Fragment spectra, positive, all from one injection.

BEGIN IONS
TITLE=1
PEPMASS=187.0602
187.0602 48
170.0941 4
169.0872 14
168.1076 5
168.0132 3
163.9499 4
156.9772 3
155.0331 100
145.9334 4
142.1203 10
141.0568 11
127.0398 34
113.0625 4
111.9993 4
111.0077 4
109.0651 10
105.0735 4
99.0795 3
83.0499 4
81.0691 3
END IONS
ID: Likely formula C8H10O5 ([M+H]+, ion C8H11O5+). A better scan would help confirm this. Elutes at 1.6 min.
Peaks:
83.0499 C5H7O+
109.0651 C7H9O+ (CH2O4 lost)
155.0331 C7H7O4+ (CH4O lost)
187.0602 C8H11O5+ precursor
Structure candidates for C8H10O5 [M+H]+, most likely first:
COC1OCC(O)C2OC(=O)C=C12 5%
COC(=O)CC1=COCC(O)C1=O (in silico) 3%
methyl 5-hydroxy-4,5-dimethyl-2-oxofuran-3-carboxylate, COC(=O)C1=C(C)C(C)(O)OC1=O 3%
none of these 89%

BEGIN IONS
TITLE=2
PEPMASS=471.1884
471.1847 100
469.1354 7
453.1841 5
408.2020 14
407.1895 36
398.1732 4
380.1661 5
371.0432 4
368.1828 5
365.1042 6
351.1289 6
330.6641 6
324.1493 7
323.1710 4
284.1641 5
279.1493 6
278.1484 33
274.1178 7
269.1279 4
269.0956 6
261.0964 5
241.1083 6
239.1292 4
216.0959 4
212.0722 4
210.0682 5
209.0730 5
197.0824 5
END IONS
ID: Ion formula probably C18H32N4NaO7S+. A better scan would help confirm this. Elutes at 1.8 min.
Peaks:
209.0730 C10H13N2OS+
212.0722 C8H12N4OS+•
216.0959 C6H15N3NaO4+
323.1710 C15H23N4O4+
351.1289 C10H24N4NaO6S+
368.1828 C14H30N3O6S+
380.1661 C17H27NNaO7+ (CH5N3S lost)
398.1732 C18H28N3O5S+ (H4NNaO2 lost)
407.1895 C17H28N4NaO6+ (CH4OS lost)
471.1847 C18H32N4NaO7S+ precursor

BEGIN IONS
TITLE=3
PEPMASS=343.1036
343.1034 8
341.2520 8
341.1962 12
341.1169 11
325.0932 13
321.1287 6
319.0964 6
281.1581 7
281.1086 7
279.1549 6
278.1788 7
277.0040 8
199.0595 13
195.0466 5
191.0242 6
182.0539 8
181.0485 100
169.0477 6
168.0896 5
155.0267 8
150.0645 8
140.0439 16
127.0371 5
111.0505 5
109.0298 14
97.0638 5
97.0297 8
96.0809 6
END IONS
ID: Ion formula probably C15H19O9+. A better scan would help confirm this. Elutes at 1.6 min.
Peaks:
97.0638 C6H9O+
181.0485 C9H9O4+
199.0595 C9H11O5+
343.1034 C15H19O9+ precursor

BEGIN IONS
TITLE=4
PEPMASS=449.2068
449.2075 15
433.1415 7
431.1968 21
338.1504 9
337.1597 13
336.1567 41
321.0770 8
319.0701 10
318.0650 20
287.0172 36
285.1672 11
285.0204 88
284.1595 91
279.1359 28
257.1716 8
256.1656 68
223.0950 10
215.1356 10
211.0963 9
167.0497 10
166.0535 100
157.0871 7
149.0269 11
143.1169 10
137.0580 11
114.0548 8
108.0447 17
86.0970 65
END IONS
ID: Likely formula C18H32N4O7S ([M+H]+, ion C18H33N4O7S+). Elutes at 1.8 min.
Peaks:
86.0970 C5H12N+
108.0447 C6H6NO+
114.0548 C5H8NO2+
137.0580 C6H7N3O+•
143.1169 C7H15N2O+
149.0269 C5H9O3S+
166.0535 C5H12NO3S+
167.0497 C12H7O+
211.0963 C11H15O4+
256.1656 C12H22N3O3+
279.1359 C11H23N2O4S+
284.1595 C13H22N3O4+
285.1672 C13H23N3O4+•
318.0650 C12H16NO7S+
319.0701 C10H15N4O6S+
336.1567 C13H26N3O5S+
431.1968 C18H31N4O6S+ (H2O lost)
449.2075 C18H33N4O7S+ precursor

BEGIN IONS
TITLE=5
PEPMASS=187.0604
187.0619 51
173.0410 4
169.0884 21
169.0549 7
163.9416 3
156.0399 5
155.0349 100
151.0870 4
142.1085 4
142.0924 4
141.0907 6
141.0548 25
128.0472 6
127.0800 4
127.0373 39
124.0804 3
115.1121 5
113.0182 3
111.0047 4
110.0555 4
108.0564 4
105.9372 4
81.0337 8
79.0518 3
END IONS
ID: Neutral losses: CH4O to 155.0349, CH2O2 to 141.0548. Fragments with one fitting formula: 141.0548 C7H9O3+, 81.0337 C5H5O+. Formula: undetermined. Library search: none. Elutes at 1.7 min.

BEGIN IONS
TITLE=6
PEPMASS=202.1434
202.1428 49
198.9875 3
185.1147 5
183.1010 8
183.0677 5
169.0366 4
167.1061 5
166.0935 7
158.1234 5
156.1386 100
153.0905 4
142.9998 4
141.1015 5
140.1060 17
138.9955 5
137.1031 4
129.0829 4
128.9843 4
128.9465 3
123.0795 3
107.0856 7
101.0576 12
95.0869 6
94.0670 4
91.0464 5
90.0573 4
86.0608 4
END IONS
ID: Likely formula C10H19NO3 ([M+H]+, ion C10H20NO3+). Elutes at 1.8 min.
Peaks:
107.0856 C8H11+ (C2H9NO3 lost)
140.1060 C8H14NO+ (C2H6O2 lost)
156.1386 C9H18NO+ (CH2O2 lost)
167.1061 C10H15O2+ (H2O + NH3 lost)
202.1428 C10H20NO3+ precursor

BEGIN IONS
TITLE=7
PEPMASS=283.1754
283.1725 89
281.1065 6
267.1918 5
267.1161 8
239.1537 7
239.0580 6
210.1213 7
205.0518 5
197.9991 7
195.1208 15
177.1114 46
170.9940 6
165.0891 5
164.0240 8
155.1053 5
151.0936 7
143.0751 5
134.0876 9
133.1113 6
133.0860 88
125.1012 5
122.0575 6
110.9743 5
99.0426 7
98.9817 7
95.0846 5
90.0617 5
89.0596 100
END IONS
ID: Tentative formulas, best first: C12H27O7+ 0.51. Top candidate: [M+H]+ of C12H26O7. If C12H27O7+: assigned ions: 133.0860 C6H13O3+, 95.0846 C7H11+, 89.0596 C4H9O2+. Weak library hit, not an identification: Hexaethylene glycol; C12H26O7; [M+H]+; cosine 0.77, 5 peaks. Elutes at 1.7 min.

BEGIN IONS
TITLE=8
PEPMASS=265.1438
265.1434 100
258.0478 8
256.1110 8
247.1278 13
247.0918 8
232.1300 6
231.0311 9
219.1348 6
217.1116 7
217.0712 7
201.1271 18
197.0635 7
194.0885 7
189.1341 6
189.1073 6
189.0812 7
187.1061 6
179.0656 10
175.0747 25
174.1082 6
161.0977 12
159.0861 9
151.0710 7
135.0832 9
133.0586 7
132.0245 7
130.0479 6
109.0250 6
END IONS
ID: Composition C15H21O4+; not identified further. Elutes at 1.7 min.
